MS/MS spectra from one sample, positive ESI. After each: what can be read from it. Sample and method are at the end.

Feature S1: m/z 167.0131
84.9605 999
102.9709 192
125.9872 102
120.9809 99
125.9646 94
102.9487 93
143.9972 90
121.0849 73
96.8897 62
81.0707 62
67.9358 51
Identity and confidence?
Reads as inorganic or metal-containing ion. Estimated probability 0.80. RT 9.0 min.

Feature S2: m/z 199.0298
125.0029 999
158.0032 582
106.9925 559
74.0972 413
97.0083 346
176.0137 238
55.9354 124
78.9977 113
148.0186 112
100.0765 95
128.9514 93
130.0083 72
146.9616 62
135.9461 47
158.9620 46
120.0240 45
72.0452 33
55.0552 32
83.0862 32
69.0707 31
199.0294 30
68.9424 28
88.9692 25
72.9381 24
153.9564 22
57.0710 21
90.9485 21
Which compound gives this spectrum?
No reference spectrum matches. No confident formula. RT 9.0 min.

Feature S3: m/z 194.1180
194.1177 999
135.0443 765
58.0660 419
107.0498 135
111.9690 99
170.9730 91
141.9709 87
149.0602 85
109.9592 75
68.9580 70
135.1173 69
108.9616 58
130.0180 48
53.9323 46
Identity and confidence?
[M]+ of C11H16NO2; best candidate, uncertain: (4-carboxyphenyl)methyl-trimethylazanium, C[N+](C)(C)Cc1ccc(C(=O)O)cc1. Estimated probability 0.55. RT 8.9 min.
Possible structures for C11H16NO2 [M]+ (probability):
  (4-carboxyphenyl)methyl-trimethylazanium, C[N+](C)(C)Cc1ccc(C(=O)O)cc1 (55%)
  (3-carboxyphenyl)methyl-trimethylazanium, C[N+](C)(C)Cc1cccc(C(=O)O)c1 (6%)
  something else (39%)
Fragment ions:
  58.0660 C3H8N+
  107.0498 C7H7O+
  135.0443 C8H7O2+
  135.1173 C10H15+
  149.0602 C9H9O2+
  194.1177 precursor

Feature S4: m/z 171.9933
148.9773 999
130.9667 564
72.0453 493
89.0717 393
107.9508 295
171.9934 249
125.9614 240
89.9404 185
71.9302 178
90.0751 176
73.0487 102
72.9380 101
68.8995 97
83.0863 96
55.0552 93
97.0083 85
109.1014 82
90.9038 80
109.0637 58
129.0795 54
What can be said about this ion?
Reads as inorganic or metal-containing ion. Estimated probability 0.80. RT 9.0 min.

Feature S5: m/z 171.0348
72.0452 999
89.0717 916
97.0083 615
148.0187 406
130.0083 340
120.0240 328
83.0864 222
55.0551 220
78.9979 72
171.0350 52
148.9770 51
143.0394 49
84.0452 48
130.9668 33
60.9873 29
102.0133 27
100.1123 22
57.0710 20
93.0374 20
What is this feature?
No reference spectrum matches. No confident formula. RT 9.1 min.

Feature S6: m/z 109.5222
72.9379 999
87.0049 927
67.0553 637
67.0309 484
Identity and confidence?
Reads as inorganic or metal-containing ion. A better scan would help confirm this. Estimated probability 0.78. RT 9.0 min.

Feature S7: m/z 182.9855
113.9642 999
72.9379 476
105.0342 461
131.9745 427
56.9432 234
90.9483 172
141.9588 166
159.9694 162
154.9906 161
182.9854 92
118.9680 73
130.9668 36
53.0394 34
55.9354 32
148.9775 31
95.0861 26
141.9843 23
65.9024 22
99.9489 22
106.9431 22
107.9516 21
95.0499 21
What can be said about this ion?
Reads as inorganic or metal-containing ion. Estimated probability 0.80. RT 9.1 min.

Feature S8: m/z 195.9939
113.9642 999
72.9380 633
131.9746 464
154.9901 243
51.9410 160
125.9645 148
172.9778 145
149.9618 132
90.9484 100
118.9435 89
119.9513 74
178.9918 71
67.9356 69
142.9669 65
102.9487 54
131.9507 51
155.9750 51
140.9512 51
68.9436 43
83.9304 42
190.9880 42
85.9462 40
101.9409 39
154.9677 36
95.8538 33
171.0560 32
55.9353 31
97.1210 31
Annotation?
Reads as inorganic or metal-containing ion. Estimated probability 0.80. RT 9.0 min.

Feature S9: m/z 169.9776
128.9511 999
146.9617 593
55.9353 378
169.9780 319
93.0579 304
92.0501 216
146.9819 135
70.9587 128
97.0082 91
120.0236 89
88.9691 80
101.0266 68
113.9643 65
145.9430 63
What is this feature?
Reads as inorganic or metal-containing ion. Estimated probability 0.80. RT 9.0 min.

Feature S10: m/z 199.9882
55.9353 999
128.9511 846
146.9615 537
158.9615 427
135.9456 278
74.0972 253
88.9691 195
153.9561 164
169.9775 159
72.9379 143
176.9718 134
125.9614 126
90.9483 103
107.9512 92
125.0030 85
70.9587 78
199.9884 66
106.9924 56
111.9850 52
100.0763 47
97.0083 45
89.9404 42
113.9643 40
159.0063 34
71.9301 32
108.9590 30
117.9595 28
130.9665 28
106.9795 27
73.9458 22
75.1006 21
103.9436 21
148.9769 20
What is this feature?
Reads as inorganic or metal-containing ion. Estimated probability 0.80. RT 9.1 min.

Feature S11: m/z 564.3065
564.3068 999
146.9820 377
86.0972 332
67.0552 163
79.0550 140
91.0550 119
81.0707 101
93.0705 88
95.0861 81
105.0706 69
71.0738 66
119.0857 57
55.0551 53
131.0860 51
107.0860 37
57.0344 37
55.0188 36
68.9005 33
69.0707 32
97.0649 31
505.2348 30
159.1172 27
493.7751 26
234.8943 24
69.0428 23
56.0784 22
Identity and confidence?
Tentatively the lipid LPC 20:5 (C28H48NO7P, [M+Na]+). Estimated probability 0.59. RT 9.1 min.
Fragment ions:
  55.0188 C3H3O+
  55.0551 C4H7+
  57.0344 C3H5O+
  67.0552 C5H7+
  69.0707 C5H9+
  79.0550 C6H7+
  81.0707 C6H9+
  86.0972 C5H12N+
  91.0550 C7H7+
  93.0705 C7H9+
  95.0861 C7H11+
  97.0649 C6H9O+
  105.0706 C8H9+
  107.0860 C8H11+
  119.0857 C9H11+
  131.0860 C10H11+
  146.9820 C2H5NaO4P+
  159.1172 C12H15+
  505.2348 C25H39NaO7P+
  564.3068 precursor

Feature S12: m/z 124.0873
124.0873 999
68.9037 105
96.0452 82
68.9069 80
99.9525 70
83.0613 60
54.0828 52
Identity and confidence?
Ion formula probably C6H10N3+. A better scan would help confirm this. RT 8.8 min.

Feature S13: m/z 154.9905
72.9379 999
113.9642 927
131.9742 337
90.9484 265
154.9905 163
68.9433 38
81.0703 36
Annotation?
Reads as inorganic or metal-containing ion. Estimated probability 0.80. RT 8.9 min.

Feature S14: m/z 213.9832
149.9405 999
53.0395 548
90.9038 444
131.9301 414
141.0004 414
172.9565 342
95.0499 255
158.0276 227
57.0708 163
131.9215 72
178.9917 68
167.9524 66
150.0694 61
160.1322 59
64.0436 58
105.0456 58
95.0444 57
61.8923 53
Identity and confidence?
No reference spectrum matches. No confident formula. RT 9.0 min.

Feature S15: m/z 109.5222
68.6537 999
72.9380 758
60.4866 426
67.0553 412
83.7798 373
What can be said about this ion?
Reads as inorganic or metal-containing ion. A better scan would help confirm this. Estimated probability 0.78. RT 8.9 min.

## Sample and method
Acquired on: Q Exactive
Preparation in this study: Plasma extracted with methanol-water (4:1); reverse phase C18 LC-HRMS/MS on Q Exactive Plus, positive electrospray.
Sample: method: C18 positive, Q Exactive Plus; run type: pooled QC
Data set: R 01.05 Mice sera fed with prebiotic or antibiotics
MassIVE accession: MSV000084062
